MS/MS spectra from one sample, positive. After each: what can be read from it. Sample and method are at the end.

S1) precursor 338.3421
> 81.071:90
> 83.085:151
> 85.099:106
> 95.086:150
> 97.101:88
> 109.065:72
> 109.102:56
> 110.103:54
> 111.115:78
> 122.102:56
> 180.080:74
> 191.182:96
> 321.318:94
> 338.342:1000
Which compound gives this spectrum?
The ion is C22H44NO+. RT = 11.8 min

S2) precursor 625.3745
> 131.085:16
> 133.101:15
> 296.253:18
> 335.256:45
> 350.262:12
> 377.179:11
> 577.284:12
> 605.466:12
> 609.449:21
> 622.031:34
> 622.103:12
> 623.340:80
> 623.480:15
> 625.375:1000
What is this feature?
Fragments with one fitting formula: 133.101 C10H13+, 131.085 C10H11+. RT = 11.8 min

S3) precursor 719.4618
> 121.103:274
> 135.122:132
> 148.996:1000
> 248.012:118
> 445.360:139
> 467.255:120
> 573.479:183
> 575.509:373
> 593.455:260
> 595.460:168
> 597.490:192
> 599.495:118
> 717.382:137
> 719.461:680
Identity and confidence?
Tentative composition C39H69NaO8P+. A better scan would help confirm this. RT = 11.8 min

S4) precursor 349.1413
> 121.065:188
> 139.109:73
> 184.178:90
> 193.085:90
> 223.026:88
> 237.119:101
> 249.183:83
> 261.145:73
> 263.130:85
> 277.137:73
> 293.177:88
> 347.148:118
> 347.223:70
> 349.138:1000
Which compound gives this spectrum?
Fragments with one fitting formula: 121.065 C8H9O+. RT = 11.7 min

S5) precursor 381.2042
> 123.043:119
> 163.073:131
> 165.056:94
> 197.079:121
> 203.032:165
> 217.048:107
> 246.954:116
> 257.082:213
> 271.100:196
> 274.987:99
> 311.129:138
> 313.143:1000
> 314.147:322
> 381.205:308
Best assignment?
Tentative composition C22H30NaO4+. RT = 11.8 min

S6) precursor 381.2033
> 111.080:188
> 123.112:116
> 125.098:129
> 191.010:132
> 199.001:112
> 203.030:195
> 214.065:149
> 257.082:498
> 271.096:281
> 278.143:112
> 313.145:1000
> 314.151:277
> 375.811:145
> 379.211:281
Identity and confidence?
Tentative composition C22H30NaO4+. A better scan would help confirm this. RT = 11.7 min

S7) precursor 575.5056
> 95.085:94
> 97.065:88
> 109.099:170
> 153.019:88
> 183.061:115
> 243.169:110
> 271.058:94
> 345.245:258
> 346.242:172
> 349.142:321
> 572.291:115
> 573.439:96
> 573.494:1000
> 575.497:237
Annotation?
Fragments with one fitting formula: 97.065 C6H9O+, 95.085 C7H11+. RT = 11.7 min

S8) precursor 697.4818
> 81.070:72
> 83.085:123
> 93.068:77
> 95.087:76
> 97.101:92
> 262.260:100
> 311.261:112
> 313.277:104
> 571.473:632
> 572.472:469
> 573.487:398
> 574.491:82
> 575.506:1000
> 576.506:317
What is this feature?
Tentative composition C39H70O8P+. This ion alone may not settle the call. RT = 11.9 min.
Peak assignments: m/z 573.487 C37H65O4+ | m/z 571.473 C37H63O4+ | m/z 97.101 C7H13+ | m/z 83.085 C6H11+ | m/z 81.070 C6H9+

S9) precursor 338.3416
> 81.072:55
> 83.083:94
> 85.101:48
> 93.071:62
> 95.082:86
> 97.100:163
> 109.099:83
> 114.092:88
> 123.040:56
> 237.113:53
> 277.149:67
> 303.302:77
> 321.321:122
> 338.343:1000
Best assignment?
The ion is C22H44NO+. RT = 11.8 min

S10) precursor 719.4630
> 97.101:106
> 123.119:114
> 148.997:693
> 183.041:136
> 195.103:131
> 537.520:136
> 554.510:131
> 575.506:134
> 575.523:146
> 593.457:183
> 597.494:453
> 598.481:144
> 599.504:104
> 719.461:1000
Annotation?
Tentative composition C39H69NaO8P+. A better scan would help confirm this. RT = 11.8 min

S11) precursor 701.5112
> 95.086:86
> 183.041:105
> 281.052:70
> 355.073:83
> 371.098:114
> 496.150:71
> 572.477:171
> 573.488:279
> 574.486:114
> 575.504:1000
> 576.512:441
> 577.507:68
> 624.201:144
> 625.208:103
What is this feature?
Likely 1-palmitoyl-2-linoleoyl-glycero-3-phosphoethanol, CCCCCC=CCC=CCCCCCCCC(=O)OC(COC(=O)CCCCCCCCCCCCCCC)COP(=O)(O)OCC or a close isomer (C39H73O8P, [M+H]+). Likely class: Glycerophospholipids. RT = 11.8 min.
Structure candidates for C39H73O8P [M+H]+, most likely first: 1-palmitoyl-2-linoleoyl-glycero-3-phosphoethanol, CCCCCC=CCC=CCCCCCCCC(=O)OC(COC(=O)CCCCCCCCCCCCCCC)COP(=O)(O)OCC (22%) | CCCCCC=CCC=CCCCCCCCC(=O)OCC(COP(=O)(O)OCC)OC(=O)CCCCCCCCCCCCCCC (6%) | CCCCC=CCC=CCCCCCCCC(=O)OC(COC(=O)CCCCCCCCCCCCCCCC)COP(=O)(O)OCC (5%) | CCCCCC=CCC=CCCCCCCCCCCCC(=O)OC(COC(=O)CCCCCCCCCCC)COP(=O)(O)OCC (4%) | CCCCCCC=CCC=CCCCCCCCC(=O)OC(COC(=O)CCCCCCCCCCCCCC)COP(=O)(O)OCC (3%) | other (60%)
Peak assignments: m/z 576.512 C37H68O4+• | m/z 575.504 C37H67O4+ | m/z 573.488 C37H65O4+ | m/z 183.041 C5H12O5P+ | m/z 95.086 C7H11+

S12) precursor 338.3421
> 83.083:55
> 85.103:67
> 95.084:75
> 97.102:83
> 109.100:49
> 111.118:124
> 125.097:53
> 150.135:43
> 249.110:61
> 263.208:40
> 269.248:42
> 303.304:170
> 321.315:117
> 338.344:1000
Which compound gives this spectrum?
Mass differences fit NH3 to 321.315. RT = 11.8 min

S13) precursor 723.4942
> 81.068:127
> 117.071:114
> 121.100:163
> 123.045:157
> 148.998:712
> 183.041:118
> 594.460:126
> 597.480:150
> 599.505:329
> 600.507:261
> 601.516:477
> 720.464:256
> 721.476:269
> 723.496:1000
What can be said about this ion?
Tentative composition C39H73NaO8P+. Likely class: Glycerophospholipids. RT = 11.9 min.
Peak assignments: m/z 723.496 C39H73NaO8P+ (precursor) | m/z 601.516 C37H70NaO4+ | m/z 148.998 C2H7NaO4P+ | m/z 123.045 C7H7O2+ | m/z 117.071 C9H9+

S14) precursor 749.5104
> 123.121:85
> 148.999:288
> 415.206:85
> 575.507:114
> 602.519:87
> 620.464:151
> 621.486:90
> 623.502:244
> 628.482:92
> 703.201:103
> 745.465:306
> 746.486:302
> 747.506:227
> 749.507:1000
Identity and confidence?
Tentative composition C41H75NaO8P+. This ion alone may not settle the call. RT = 11.7 min

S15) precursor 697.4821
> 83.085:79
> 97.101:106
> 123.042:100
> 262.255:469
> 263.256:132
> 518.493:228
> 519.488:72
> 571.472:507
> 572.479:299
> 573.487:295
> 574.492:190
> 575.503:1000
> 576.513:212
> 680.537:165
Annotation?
Tentative composition C39H70O8P+. Likely class: Glycerophospholipids. RT = 11.8 min.
Structure candidates for C39H69O8P [M+H]+, most likely first: CCC=CCC=CCC=CCCCCCCCCCC(=O)OC(COC(=O)CCCCCCCC=CCCCC)COP(=O)(O)OCC (15%) | CCC=CCC=CCC=CCCCCCCCC(=O)OC(COC(=O)CCCCCCCC=CCCCCCC)COP(=O)(O)OCC (12%) | CCC=CCC=CCC=CCCCCCC(=O)OC(COC(=O)CCCCCCCC=CCCCCCCCC)COP(=O)(O)OCC (5%) | CCCCC=CCC=CCCCCCCCC(=O)OCC(COP(=O)(O)OCC)OC(=O)CCCCCCCC=CCC=CCCCC (4%) | CCCC=CCC=CCCCCCCCC(=O)OCC(COP(=O)(O)OCC)OC(=O)CCCCCCCC=CCC=CCCCCC (4%) | other (60%)
Peak assignments: m/z 576.513 C37H68O4+• | m/z 575.503 C37H67O4+ | m/z 573.487 C37H65O4+ | m/z 572.479 C37H64O4+• | m/z 571.472 C37H63O4+ | m/z 97.101 C7H13+ | m/z 83.085 C6H11+

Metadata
Species: Citrus sinensis
MS platform: maXis 4G
Preparation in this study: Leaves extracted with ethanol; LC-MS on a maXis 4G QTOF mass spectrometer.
Method: maXis 4G LC-MS
Extract: ethanol
Material: leaf
Project: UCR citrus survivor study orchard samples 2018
